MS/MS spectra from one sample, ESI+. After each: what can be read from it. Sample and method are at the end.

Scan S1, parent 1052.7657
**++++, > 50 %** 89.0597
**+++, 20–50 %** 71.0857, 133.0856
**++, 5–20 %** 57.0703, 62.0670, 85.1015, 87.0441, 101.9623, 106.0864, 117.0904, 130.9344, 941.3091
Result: Tentatively CCCCCCCCCCCCCCCCOCCOCCOCCOCCOCCOCCOCCOCCOCCOCCOCCOCCOCCOCCOCCOCCOCCOCCO or a related isomer (C52H106O19, [M+NH4]+). Class: Organooxygen compounds. Confidence 0.62. Eluted at 495 s.
Possible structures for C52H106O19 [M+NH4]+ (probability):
  CCCCCCCCCCCCCCCCOCCOCCOCCOCCOCCOCCOCCOCCOCCOCCOCCOCCOCCOCCOCCOCCOCCOCCO 62%
  other 38%
Fragment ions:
  57.0703 C4H9+
  71.0857 C5H11+
  85.1015 C6H13+
  87.0441 C4H7O2+
  89.0597 C4H9O2+
  117.0904 C6H13O2+
  133.0856 C6H13O3+

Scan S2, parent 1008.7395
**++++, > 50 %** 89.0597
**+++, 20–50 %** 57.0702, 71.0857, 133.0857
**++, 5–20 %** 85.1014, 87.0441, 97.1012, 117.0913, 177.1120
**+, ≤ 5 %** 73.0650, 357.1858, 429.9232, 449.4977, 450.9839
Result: Tentatively CCCCCCCCCCCCCCCCOCCOCCOCCOCCOCCOCCOCCOCCOCCOCCOCCOCCOCCOCCOCCOCCOCCO or a related isomer (C50H102O18, [M+NH4]+). Confidence 0.53. Eluted at 496 s.
Possible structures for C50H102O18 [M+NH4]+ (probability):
  CCCCCCCCCCCCCCCCOCCOCCOCCOCCOCCOCCOCCOCCOCCOCCOCCOCCOCCOCCOCCOCCOCCO 53%
  other 47%
Fragment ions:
  57.0702 C4H9+
  71.0857 C5H11+
  73.0650 C4H9O+
  85.1014 C6H13+
  87.0441 C4H7O2+
  89.0597 C4H9O2+
  97.1012 C7H13+
  117.0913 C6H13O2+
  133.0857 C6H13O3+
  177.1120 C8H17O4+

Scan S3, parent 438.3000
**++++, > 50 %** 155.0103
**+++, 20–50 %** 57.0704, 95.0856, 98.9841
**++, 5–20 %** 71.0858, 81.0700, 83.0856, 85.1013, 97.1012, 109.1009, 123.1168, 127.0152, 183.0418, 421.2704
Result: Fragments with one fitting formula: 123.1168 C9H15+, 109.1009 C8H13+, 97.1012 C7H13+, 95.0856 C7H11+, 85.1013 C6H13+, 83.0856 C6H11+, 81.0700 C6H9+, 71.0858 C5H11+, 57.0704 C4H9+. No formula scored well. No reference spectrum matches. Eluted at 496 s.

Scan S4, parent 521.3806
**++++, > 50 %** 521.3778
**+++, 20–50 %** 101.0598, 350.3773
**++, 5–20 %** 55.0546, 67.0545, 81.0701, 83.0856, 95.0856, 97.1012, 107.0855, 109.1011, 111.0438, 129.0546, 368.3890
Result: Fragments with one fitting formula: 129.0546 C6H9O3+, 111.0438 C6H7O2+, 109.1011 C8H13+, 107.0855 C8H11+, 101.0598 C5H9O2+, 97.1012 C7H13+, 95.0856 C7H11+, 83.0856 C6H11+, 81.0701 C6H9+, 67.0545 C5H7+, 55.0546 C4H7+. No formula scored well. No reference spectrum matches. Eluted at 496 s.

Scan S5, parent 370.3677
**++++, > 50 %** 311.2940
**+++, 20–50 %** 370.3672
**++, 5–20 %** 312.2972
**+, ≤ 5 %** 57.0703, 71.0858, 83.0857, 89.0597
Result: [M]+ of C23H48NO2; probably Choline stearate, CCCCCCCCCCCCCCCCCC(=O)OCC[N+](C)(C)C or a near isomer. Class: Organonitrogen compounds. Confidence 0.79. Eluted at 498 s.
Possible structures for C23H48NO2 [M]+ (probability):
  Choline stearate, CCCCCCCCCCCCCCCCCC(=O)OCC[N+](C)(C)C 79%
  other 21%
Fragment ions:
  57.0703 C4H9+
  311.2940 C20H39O2+ (loss of C3H9N)
  370.3672 C23H48NO2+ precursor

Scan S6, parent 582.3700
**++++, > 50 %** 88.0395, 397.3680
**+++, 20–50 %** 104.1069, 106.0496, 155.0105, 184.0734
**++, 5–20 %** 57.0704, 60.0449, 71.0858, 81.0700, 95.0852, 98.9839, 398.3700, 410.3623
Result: Fragments with one fitting formula: 106.0496 C3H8NO3+, 104.1069 C5H14NO+, 95.0852 C7H11+, 88.0395 C3H6NO2+, 81.0700 C6H9+, 71.0858 C5H11+, 60.0449 C2H6NO+, 57.0704 C4H9+. Commonly read as 104.1069 (choline), though other structures fit. No formula scored well. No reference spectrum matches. Eluted at 499 s.

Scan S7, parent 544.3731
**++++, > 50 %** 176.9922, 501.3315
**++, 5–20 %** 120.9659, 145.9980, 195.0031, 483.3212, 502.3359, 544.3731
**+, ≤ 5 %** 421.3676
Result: Tentatively the lipid LPE O-22:1 (C27H56NO6P, [M+Na]+). Confidence 0.59. Eluted at 500 s.
Fragment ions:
  145.9980 C2H6NNaO3P+
  176.9922 C3H7NaO5P+
  195.0031 C3H9NaO6P+
  483.3212 C25H49NaO5P+ (loss of C2H7NO)
  501.3315 C25H51NaO6P+ (loss of C2H5N)
  544.3731 C27H56NNaO6P+ precursor

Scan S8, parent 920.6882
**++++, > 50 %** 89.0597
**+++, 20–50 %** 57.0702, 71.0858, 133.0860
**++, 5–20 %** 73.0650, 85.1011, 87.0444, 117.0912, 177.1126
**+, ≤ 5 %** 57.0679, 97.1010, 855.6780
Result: [M+NH4]+ of C46H94O16; probably CCCCCCCCCCCCCCCCOCCOCCOCCOCCOCCOCCOCCOCCOCCOCCOCCOCCOCCOCCOCCO or a near isomer. Confidence 0.72. Eluted at 500 s.
Possible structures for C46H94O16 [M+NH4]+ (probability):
  CCCCCCCCCCCCCCCCOCCOCCOCCOCCOCCOCCOCCOCCOCCOCCOCCOCCOCCOCCOCCO 72%
  other 28%
Fragment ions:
  57.0702 C4H9+
  71.0858 C5H11+
  73.0650 C4H9O+
  85.1011 C6H13+
  87.0444 C4H7O2+
  89.0597 C4H9O2+
  97.1010 C7H13+
  117.0912 C6H13O2+
  133.0860 C6H13O3+
  177.1126 C8H17O4+

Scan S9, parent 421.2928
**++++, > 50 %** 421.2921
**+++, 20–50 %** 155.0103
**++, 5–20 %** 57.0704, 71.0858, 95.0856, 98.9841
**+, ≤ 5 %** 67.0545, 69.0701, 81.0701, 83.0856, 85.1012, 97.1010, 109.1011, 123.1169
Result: Tentative composition C23H42NaO5+. This ion alone may not settle the call. Confidence 0.62. Eluted at 500 s.
Fragment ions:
  57.0704 C4H9+
  67.0545 C5H7+
  69.0701 C5H9+
  71.0858 C5H11+
  81.0701 C6H9+
  83.0856 C6H11+
  85.1012 C6H13+
  95.0856 C7H11+
  97.1010 C7H13+
  109.1011 C8H13+
  123.1169 C9H15+
  421.2921 C23H42NaO5+ precursor

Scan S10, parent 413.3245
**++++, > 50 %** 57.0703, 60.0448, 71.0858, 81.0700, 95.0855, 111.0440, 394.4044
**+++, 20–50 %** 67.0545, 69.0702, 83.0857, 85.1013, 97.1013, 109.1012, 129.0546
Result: Fragments with one fitting formula: 129.0546 C6H9O3+, 111.0440 C6H7O2+, 109.1012 C8H13+, 97.1013 C7H13+, 95.0855 C7H11+, 85.1013 C6H13+, 83.0857 C6H11+, 81.0700 C6H9+, 71.0858 C5H11+, 69.0702 C5H9+, 67.0545 C5H7+, 60.0448 C2H6NO+, 57.0703 C4H9+. No formula scored well. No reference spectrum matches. Eluted at 501 s.

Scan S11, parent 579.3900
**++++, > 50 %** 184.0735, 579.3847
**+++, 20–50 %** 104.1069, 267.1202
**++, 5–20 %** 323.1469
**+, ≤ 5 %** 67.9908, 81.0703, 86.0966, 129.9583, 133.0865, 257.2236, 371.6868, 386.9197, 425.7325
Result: Fragments with one fitting formula: 133.0865 C6H13O3+, 104.1069 C5H14NO+, 86.0966 C5H12N+, 81.0703 C6H9+. Commonly read as 104.1069 (choline), though other structures fit. No formula scored well. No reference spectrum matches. Eluted at 501 s.

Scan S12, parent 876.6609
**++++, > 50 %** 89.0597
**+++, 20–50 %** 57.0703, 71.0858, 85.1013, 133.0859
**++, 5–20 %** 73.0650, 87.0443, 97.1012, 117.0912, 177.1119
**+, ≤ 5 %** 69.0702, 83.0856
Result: Tentatively CCCCCCCCCCCCCCCCOCCOCCOCCOCCOCCOCCOCCOCCOCCOCCOCCOCCOCCOCCO or a related isomer (C44H90O15, [M+NH4]+). Class: Organooxygen compounds. Confidence 0.60. Eluted at 502 s.
Possible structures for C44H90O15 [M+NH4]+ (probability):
  CCCCCCCCCCCCCCCCOCCOCCOCCOCCOCCOCCOCCOCCOCCOCCOCCOCCOCCOCCO 60%
  other 40%
Fragment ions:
  57.0703 C4H9+
  71.0858 C5H11+
  73.0650 C4H9O+
  85.1013 C6H13+
  87.0443 C4H7O2+
  89.0597 C4H9O2+
  97.1012 C7H13+
  117.0912 C6H13O2+
  133.0859 C6H13O3+
  177.1119 C8H17O4+

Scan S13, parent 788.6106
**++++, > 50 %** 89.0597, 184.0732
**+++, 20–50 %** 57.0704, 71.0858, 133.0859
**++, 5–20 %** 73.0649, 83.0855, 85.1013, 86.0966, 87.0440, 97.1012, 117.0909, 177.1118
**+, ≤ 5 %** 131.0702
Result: Fragments with one fitting formula: 133.0859 C6H13O3+, 117.0909 C6H13O2+, 97.1012 C7H13+, 89.0597 C4H9O2+, 87.0440 C4H7O2+, 86.0966 C5H12N+, 85.1013 C6H13+, 83.0855 C6H11+, 73.0649 C4H9O+, 71.0858 C5H11+, 57.0704 C4H9+. Commonly read as 133.0859 (polyethylene glycol unit), 89.0597 (polyethylene glycol unit), though other structures fit. No formula scored well. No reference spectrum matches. Eluted at 503 s.

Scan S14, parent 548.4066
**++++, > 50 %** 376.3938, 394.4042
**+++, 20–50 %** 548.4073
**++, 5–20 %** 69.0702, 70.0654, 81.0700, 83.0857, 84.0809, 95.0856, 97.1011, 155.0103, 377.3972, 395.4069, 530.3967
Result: Tentatively the lipid LPE O-24:2 (C29H58NO6P, [M+H]+). This ion alone may not settle the call. Confidence 0.64. Eluted at 503 s.
Fragment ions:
  69.0702 C5H9+
  70.0654 C4H8N+
  81.0700 C6H9+
  83.0857 C6H11+
  84.0809 C5H10N+
  95.0856 C7H11+
  97.1011 C7H13+
  155.0103 C3H8O5P+
  376.3938 C26H50N+
  394.4042 C26H52NO+
  530.3967 C29H57NO5P+ (loss of H2O)
  548.4073 C29H59NO6P+ precursor

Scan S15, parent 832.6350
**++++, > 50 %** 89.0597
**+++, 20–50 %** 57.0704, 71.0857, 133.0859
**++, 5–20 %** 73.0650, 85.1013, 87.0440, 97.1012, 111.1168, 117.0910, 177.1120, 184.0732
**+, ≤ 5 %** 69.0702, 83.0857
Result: Tentatively CCCCCCCCCCCCCCCCOCCOCCOCCOCCOCCOCCOCCOCCOCCOCCOCCOCCOCCO or a related isomer (C42H86O14, [M+NH4]+). Class: Organooxygen compounds. Confidence 0.56. Eluted at 503 s.
Possible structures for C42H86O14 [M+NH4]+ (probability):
  CCCCCCCCCCCCCCCCOCCOCCOCCOCCOCCOCCOCCOCCOCCOCCOCCOCCOCCO 56%
  other 44%
Fragment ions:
  57.0704 C4H9+
  71.0857 C5H11+
  73.0650 C4H9O+
  85.1013 C6H13+
  87.0440 C4H7O2+
  89.0597 C4H9O2+
  97.1012 C7H13+
  111.1168 C8H15+
  117.0910 C6H13O2+
  133.0859 C6H13O3+
  177.1120 C8H17O4+

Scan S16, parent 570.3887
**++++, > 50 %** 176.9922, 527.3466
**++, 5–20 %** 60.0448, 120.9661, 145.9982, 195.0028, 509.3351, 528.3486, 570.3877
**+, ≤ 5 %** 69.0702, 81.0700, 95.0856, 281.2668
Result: Tentatively the lipid LPE O-24:2 (C29H58NO6P, [M+Na]+). Confidence 0.67. Eluted at 504 s.
Fragment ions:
  60.0448 C2H6NO+
  145.9982 C2H6NNaO3P+
  176.9922 C3H7NaO5P+
  195.0028 C3H9NaO6P+
  509.3351 C27H51NaO5P+ (loss of C2H7NO)
  527.3466 C27H53NaO6P+ (loss of C2H5N)
  570.3877 C29H58NNaO6P+ precursor

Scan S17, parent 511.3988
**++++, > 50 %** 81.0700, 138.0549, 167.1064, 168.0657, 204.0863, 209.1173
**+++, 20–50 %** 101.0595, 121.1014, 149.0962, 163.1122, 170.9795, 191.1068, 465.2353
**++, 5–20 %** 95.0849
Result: Tentative composition C30H55O6+. Confidence 0.53. Eluted at 504 s.
Possible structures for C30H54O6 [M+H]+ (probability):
  CCCCCCCCCCCC(=O)OC1COC2C(OC(=O)CCCCCCCCCCC)COC12 39%
  other 61%
Fragment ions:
  81.0700 C6H9+
  95.0849 C7H11+
  101.0595 C5H9O2+
  121.1014 C9H13+
  149.0962 C10H13O+
  163.1122 C11H15O+
  167.1064 C10H15O2+
  191.1068 C12H15O2+
  209.1173 C12H17O3+

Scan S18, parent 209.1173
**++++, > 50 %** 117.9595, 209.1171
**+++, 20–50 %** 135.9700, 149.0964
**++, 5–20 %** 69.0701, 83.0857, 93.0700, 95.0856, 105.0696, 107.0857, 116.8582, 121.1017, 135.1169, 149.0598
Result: Tentative composition C12H17O3+. This ion alone may not settle the call. Much of the strong signal is not assigned to this ion. Eluted at 506 s.

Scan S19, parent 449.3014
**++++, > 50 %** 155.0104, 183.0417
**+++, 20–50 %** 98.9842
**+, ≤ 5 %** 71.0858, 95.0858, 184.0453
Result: Tentative composition C23H46O6P+. A better scan would help confirm this. Confidence 0.66. Eluted at 507 s.
Fragment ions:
  98.9842 H4O4P+
  155.0104 C3H8O5P+
  183.0417 C5H12O5P+

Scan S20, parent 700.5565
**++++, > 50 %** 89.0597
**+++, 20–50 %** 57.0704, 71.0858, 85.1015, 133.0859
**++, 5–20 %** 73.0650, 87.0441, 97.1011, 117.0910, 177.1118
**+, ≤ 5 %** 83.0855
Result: Tentatively CCCCCCCCCCCCCCCCOCCOCCOCCOCCOCCOCCOCCOCCOCCOCCO or a related isomer (C36H74O11, [M+NH4]+). Class: Organooxygen compounds. Confidence 0.51. Eluted at 509 s.
Possible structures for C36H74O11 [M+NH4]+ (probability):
  CCCCCCCCCCCCCCCCOCCOCCOCCOCCOCCOCCOCCOCCOCCOCCO 51%
  other 49%
Fragment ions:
  57.0704 C4H9+
  71.0858 C5H11+
  73.0650 C4H9O+
  85.1015 C6H13+
  87.0441 C4H7O2+
  89.0597 C4H9O2+
  97.1011 C7H13+
  117.0910 C6H13O2+
  133.0859 C6H13O3+
  177.1118 C8H17O4+

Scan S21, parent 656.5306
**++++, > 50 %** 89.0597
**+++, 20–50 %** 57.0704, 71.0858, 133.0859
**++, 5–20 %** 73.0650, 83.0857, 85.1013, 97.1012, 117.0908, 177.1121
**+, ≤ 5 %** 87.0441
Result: [M+NH4]+ of C34H70O10; probably CCCCCCCCCCCCCCCCOCCOCCOCCOCCOCCOCCOCCOCCOCCO or a near isomer. Class: Organooxygen compounds. Confidence 0.71. Eluted at 510 s.
Possible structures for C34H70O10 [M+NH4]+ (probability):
  CCCCCCCCCCCCCCCCOCCOCCOCCOCCOCCOCCOCCOCCOCCO 71%
  other 29%
Fragment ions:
  57.0704 C4H9+
  71.0858 C5H11+
  73.0650 C4H9O+
  83.0857 C6H11+
  85.1013 C6H13+
  87.0441 C4H7O2+
  97.1012 C7H13+
  117.0908 C6H13O2+

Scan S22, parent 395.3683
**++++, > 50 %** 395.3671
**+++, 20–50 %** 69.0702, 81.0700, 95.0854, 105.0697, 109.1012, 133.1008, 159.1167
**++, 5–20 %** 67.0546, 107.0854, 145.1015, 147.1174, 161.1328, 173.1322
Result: Likely formula C29H50O2 ([M+H-2H2O]+, ion C29H47+). Confidence 0.84. Eluted at 510 s.
Fragment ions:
  67.0546 C5H7+
  69.0702 C5H9+
  81.0700 C6H9+
  95.0854 C7H11+
  105.0697 C8H9+
  107.0854 C8H11+
  109.1012 C8H13+
  133.1008 C10H13+
  145.1015 C11H13+
  147.1174 C11H15+
  159.1167 C12H15+
  161.1328 C12H17+
  173.1322 C13H17+
  395.3671 C29H47+ precursor

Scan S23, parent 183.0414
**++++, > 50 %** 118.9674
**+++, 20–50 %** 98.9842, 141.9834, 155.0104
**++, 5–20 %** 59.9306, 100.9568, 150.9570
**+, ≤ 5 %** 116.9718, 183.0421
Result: Likely formula C5H11O5P ([M+H]+, ion C5H12O5P+). Much of the strong signal is not assigned to this ion. Eluted at 510 s.

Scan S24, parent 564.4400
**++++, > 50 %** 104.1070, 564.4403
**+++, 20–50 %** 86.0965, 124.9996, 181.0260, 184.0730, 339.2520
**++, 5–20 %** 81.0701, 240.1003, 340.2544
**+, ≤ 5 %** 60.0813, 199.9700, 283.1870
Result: Tentatively the lipid LPC O-22:1 (C30H62NO6P, [M+H]+). Confidence 0.54. Eluted at 511 s.
Fragment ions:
  60.0813 C3H10N+
  81.0701 C6H9+
  86.0965 C5H12N+
  104.1070 C5H14NO+
  124.9996 C2H6O4P+
  181.0260 C5H10O5P+
  184.0730 C5H15NO4P+
  240.1003 C8H19NO5P+
  564.4403 C30H63NO6P+ precursor

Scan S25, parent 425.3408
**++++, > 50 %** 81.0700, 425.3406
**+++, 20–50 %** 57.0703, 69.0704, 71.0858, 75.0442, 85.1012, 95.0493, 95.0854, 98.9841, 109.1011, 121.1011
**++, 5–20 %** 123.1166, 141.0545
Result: Tentative composition C29H45O2+. Confidence 0.70. Eluted at 512 s.
Fragment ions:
  57.0703 C4H9+
  69.0704 C5H9+
  71.0858 C5H11+
  75.0442 C3H7O2+
  81.0700 C6H9+
  85.1012 C6H13+
  95.0493 C6H7O+
  95.0854 C7H11+
  109.1011 C8H13+
  121.1011 C9H13+
  123.1166 C9H15+
  425.3406 C29H45O2+ precursor

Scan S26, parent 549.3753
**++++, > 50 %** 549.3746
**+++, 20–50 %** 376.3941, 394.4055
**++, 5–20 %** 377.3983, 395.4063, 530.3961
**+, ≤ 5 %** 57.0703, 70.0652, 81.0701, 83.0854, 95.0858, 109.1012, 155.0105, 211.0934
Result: Fragments with one fitting formula: 109.1012 C8H13+, 95.0858 C7H11+, 83.0854 C6H11+, 81.0701 C6H9+, 70.0652 C4H8N+, 57.0703 C4H9+. No formula scored well. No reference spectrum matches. Eluted at 513 s.

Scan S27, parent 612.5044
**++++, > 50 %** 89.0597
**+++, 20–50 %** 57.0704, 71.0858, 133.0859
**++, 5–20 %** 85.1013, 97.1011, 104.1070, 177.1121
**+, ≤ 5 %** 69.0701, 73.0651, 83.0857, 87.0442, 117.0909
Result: Tentatively CCCCCCCCCCCCCCCCOCCOCCOCCOCCOCCOCCOCCOCCO or a related isomer (C32H66O9, [M+NH4]+). Confidence 0.69. Eluted at 513 s.
Possible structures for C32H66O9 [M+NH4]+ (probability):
  CCCCCCCCCCCCCCCCOCCOCCOCCOCCOCCOCCOCCOCCO 69%
  other 31%
Fragment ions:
  57.0704 C4H9+
  71.0858 C5H11+
  73.0651 C4H9O+
  83.0857 C6H11+
  85.1013 C6H13+
  97.1011 C7H13+

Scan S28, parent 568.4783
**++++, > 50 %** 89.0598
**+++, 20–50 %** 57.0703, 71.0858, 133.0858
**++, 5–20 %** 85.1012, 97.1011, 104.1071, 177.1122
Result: Tentatively CCCCCCCCCCCCCCCCOCCOCCOCCOCCOCCOCCOCCO or a related isomer (C30H62O8, [M+NH4]+). Class: Organooxygen compounds. Confidence 0.66. Eluted at 513 s.
Possible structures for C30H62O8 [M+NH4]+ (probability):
  CCCCCCCCCCCCCCCCOCCOCCOCCOCCOCCOCCOCCO 66%
  other 34%
Fragment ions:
  57.0703 C4H9+
  71.0858 C5H11+
  85.1012 C6H13+
  97.1011 C7H13+

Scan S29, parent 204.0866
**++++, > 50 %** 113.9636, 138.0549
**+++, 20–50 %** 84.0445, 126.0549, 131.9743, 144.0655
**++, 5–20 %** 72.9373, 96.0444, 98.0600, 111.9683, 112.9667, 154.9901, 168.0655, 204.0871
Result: Ion formula C8H14NO5+; adduct and structure open. Class: Organooxygen compounds. May be an in-source fragment. Confidence 1.00. Eluted at 514 s.
Fragment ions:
  84.0445 C4H6NO+
  96.0444 C5H6NO+
  98.0600 C5H8NO+
  126.0549 C6H8NO2+ (loss of C2H6O3)
  138.0549 C7H8NO2+ (loss of CH6O3)
  144.0655 C6H10NO3+ (loss of C2H4O2)
  168.0655 C8H10NO3+ (loss of 2 H2O)
  204.0871 C8H14NO5+ precursor

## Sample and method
Organism or sample type: Homo sapiens
Acquired on: Q Exactive
Method: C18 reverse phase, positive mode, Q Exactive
Treatment: sleep restriction/sleep loss
Material: stool
Extract: ethanol-water (9:1)
Time: visit 1
Dataset: ONR Primary - Stool
